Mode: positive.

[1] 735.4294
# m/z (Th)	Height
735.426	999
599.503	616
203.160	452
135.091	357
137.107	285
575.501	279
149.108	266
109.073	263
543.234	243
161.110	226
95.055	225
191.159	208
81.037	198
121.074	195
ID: Fragments with one fitting formula: 137.107 C8H13N2+, 135.091 C8H11N2+. No formula scored well. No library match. tR 401 s.

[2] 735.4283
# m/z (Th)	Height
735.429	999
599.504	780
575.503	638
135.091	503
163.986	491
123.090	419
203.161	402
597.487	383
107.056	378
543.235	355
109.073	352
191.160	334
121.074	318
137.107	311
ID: Fragments with one fitting formula: 137.107 C8H13N2+. No formula scored well. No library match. tR 402 s.

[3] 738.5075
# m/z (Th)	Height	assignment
163.986	999
597.486	699
599.501	693	C37H68NaO4+ (loss of C2H6NO4P)
738.507	566	C39H74NNaO8P+ (precursor)
575.501	505
120.939	418
695.464	387	C37H69NaO8P+ (loss of C2H5N)
598.490	352
600.506	290
576.506	226
696.468	210
461.201	146
263.221	107	C14H31O4+
439.217	81
ID: The ion is C39H74NNaO8P+. Class: Glycerophospholipids. This ion alone may not settle the call. (p = 0.96). tR 403 s.

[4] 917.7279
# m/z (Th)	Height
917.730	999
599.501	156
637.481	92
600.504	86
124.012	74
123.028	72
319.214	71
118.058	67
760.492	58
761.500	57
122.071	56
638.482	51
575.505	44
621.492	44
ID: Fragments with one fitting formula: 122.071 C6H8N3+. No formula scored well. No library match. tR 406 s.

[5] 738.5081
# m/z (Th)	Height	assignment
163.985	999
597.485	687
601.519	625	C37H70NaO4+ (loss of C2H4NO4P)
738.508	615	C39H74NNaO8P+ (precursor)
575.503	519
695.464	362	C37H69NaO8P+ (loss of C2H5N)
120.939	328
598.488	312
576.506	224
599.500	217	C37H68NaO4+ (loss of C2H6NO4P)
696.470	178
602.523	146
439.216	74
600.507	65
ID: Likely the lipid PE 34:2 (C39H74NO8P, [M+Na]+). This ion alone may not settle the call. (p = 0.73). tR 408 s.

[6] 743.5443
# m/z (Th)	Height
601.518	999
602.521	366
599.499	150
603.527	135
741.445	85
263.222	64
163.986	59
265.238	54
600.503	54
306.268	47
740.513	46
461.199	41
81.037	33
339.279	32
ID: Ion formula probably C41H77NO8P+. The selected precursor is its M+1 isotope peak. (p = 0.74). tR 409 s.

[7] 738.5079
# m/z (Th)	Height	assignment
163.986	999
601.519	873	C37H70NaO4+ (loss of C2H4NO4P)
597.485	637	C37H66NaO4+ (loss of C2H8NO4P)
738.508	621	C39H74NNaO8P+ (precursor)
575.503	507
120.939	410
695.465	389	C37H69NaO8P+ (loss of C2H5N)
598.488	270
602.522	262
576.507	233
599.500	192	C37H68NaO4+ (loss of C2H6NO4P)
696.467	146
95.055	78
263.223	73	C14H31O4+
ID: The ion is C39H74NNaO8P+. This ion alone may not settle the call. (p = 0.93). tR 409 s.

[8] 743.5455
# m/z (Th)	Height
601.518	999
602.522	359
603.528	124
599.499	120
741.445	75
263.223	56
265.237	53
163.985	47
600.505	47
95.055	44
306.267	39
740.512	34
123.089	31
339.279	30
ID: Ion formula probably C41H77NO8P+. The selected precursor is its M+1 isotope peak. (p = 0.60). tR 410 s.

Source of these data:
Organism: Chroogomphus vinicolor
Mass spectrometer: impact HD
Setting: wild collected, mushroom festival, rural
Extract: methanol
Material: mushroom fruiting body tissue
Data set: Mount Pisgah Mushrooms 2019 Samples
